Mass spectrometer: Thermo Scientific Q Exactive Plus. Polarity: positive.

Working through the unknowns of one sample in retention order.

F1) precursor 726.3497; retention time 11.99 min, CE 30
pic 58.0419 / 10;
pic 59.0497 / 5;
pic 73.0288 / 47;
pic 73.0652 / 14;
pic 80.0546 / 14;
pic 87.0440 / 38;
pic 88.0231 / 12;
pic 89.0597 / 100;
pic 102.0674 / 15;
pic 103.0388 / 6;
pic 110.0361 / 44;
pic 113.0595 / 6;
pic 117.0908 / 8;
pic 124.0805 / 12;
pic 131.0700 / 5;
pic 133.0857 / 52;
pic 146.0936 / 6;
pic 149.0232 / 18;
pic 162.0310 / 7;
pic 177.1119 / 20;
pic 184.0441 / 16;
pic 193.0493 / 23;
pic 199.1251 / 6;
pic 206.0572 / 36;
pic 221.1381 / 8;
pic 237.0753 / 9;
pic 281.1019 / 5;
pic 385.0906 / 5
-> By mass alone: 133.0857 C6H13O3+, 131.0700 C6H11O3+, 117.0908 C6H13O2+, 113.0595 C6H9O2+, 103.0388 C4H7O3+, 89.0597 C4H9O2+, 87.0440 C4H7O2+, 73.0652 C4H9O+, 73.0288 C3H5O2+, 59.0497 C3H7O+. No formula scored well. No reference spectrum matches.

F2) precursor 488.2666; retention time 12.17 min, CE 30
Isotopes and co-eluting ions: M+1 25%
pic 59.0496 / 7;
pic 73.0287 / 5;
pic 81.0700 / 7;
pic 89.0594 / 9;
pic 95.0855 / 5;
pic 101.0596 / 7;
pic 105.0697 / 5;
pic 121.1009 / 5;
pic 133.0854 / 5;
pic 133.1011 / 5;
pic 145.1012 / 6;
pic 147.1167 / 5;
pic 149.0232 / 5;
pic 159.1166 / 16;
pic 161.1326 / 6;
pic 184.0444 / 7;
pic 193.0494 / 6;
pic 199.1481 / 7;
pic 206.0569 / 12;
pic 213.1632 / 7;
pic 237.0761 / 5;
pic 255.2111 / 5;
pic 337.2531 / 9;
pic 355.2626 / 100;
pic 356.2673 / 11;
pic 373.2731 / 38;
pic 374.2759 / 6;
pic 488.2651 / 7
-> By mass alone: 161.1326 C12H17+, 159.1166 C12H15+, 147.1167 C11H15+, 145.1012 C11H13+, 133.1011 C10H13+, 121.1009 C9H13+, 105.0697 C8H9+, 101.0596 C5H9O2+, 89.0594 C4H9O2+, 81.0700 C6H9+, 73.0287 C3H5O2+, 59.0496 C3H7O+. No formula scored well. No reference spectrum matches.

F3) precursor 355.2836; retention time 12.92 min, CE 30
pic 67.0547 / 44 <C5H7+>;
pic 69.0703 / 29 <C5H9+>;
pic 81.0700 / 74 <C6H9+>;
pic 83.0859 / 29 <C6H11+>;
pic 91.0575 / 25;
pic 93.0698 / 43 <C7H9+>;
pic 95.0855 / 70 <C7H11+>;
pic 105.0699 / 48 <C8H9+>;
pic 107.0857 / 43 <C8H11+>;
pic 109.1009 / 49 <C8H13+>;
pic 119.0853 / 31 <C9H11+>;
pic 121.1012 / 36 <C9H13+>;
pic 123.1170 / 26 <C9H15+>;
pic 133.1012 / 30 <C10H13+>;
pic 135.1171 / 28 <C10H15+>;
pic 145.1013 / 21 <C11H13+>;
pic 147.1170 / 31 <C11H15+>;
pic 159.1168 / 40 <C12H15+>;
pic 161.1326 / 29 <C12H17+>;
pic 173.1318 / 21 <C13H17+>;
pic 199.1494 / 25;
pic 213.1634 / 22;
pic 218.8690 / 41;
pic 245.2257 / 35 <C18H29+>;
pic 263.2363 / 26 <C18H31O+ (loss of C3H8O3)>;
pic 308.9011 / 100;
pic 331.9164 / 48;
pic 337.2759 / 23
-> Best ion formula, uncertain: C21H39O4+. The spectrum may be mixed.

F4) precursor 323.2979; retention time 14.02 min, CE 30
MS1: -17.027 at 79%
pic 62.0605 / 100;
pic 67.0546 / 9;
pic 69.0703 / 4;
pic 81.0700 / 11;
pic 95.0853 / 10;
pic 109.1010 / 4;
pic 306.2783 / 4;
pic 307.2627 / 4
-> Best ion formula, uncertain: C17H40NO4+. Class: Organooxygen compounds. The selected precursor is its M+1 isotope peak.

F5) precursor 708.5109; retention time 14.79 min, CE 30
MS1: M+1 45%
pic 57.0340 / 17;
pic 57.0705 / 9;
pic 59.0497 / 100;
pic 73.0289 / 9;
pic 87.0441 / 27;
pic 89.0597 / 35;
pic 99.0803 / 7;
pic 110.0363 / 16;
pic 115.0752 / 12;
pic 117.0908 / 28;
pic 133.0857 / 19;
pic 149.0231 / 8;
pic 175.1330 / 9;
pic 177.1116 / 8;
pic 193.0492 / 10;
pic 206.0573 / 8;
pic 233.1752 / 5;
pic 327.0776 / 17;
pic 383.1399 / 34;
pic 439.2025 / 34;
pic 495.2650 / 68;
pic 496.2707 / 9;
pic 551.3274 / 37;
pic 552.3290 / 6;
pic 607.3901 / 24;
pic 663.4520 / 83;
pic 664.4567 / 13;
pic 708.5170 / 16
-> Neutral losses: C2H7N to 663.4520. By mass alone: 133.0857 C6H13O3+, 117.0908 C6H13O2+, 115.0752 C6H11O2+, 99.0803 C6H11O+, 89.0597 C4H9O2+, 87.0441 C4H7O2+, 73.0289 C3H5O2+, 59.0497 C3H7O+, 57.0705 C4H9+, 57.0340 C3H5O+. No formula scored well. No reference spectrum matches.

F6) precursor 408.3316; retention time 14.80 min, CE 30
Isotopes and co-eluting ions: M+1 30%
pic 57.0704 / 62 <C4H9+>;
pic 59.0496 / 32 <C3H7O+>;
pic 68.0913 / 100;
pic 71.0860 / 64 <C5H11+>;
pic 85.1013 / 80 <C6H13+>;
pic 89.0598 / 58;
pic 126.1135 / 19;
pic 135.1185 / 20;
pic 195.1223 / 26 <C8H19O5+>
-> C21H46NO6+; most likely C21H42O6 as [M+NH4]+. No structure assigned. A better scan would help confirm this.

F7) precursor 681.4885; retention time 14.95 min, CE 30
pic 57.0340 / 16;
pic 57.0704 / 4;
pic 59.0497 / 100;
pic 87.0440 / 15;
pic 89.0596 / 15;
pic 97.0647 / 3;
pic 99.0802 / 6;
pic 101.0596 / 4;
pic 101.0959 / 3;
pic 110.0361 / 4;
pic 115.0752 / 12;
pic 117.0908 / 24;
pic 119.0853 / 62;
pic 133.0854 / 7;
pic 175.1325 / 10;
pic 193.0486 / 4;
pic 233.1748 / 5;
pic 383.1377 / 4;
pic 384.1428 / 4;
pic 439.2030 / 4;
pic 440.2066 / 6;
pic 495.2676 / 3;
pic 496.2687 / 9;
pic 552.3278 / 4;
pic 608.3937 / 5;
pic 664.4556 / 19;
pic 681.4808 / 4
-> By mass alone: 119.0853 C9H11+, 117.0908 C6H13O2+, 115.0752 C6H11O2+, 99.0802 C6H11O+, 89.0596 C4H9O2+, 87.0440 C4H7O2+, 59.0497 C3H7O+, 57.0340 C3H5O+. Tentative formulas, best first: C46H65O4+ (77% of fragment height). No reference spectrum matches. The spectrum may be mixed.

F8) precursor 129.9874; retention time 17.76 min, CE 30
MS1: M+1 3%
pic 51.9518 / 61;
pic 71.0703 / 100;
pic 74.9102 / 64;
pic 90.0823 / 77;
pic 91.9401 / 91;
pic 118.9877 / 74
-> Likely inorganic or metal-containing ion.

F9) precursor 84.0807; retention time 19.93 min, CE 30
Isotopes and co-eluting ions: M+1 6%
pic 55.0550 / 2 <C4H7+ (loss of CH3N)>;
pic 56.0500 / 60 <C3H6N+ (loss of C2H4)>;
pic 67.0172 / 5;
pic 67.0548 / 4 <C5H7+ (loss of NH3)>;
pic 75.0913 / 3;
pic 84.0808 / 100 <C5H10N+ (precursor)>
-> C5H10N+; most likely C5H9N as [M+H]+. No structure assigned.
Structure candidates, most likely first: Pentanenitrile, CCCCC#N as [M+H]+ 0.08; Prolinol, OCC1CCCN1 as [M+H-H2O]+ 0.03; none of these 0.89
